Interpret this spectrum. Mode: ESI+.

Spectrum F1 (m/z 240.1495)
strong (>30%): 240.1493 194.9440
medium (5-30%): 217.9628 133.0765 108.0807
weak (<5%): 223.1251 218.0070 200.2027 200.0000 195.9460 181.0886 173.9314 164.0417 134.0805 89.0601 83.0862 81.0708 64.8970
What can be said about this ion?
Composition C15H18N3+; not identified further. Retention 2.4 min.

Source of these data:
Acquired on: Q Exactive
Study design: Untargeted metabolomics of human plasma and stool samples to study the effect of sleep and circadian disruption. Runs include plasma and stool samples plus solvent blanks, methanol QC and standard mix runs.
Run type: blank
Method: C18 RP-UHPLC, positive mode, Q Exactive
Dataset: ONR HumanStudy
Tags: Sleep
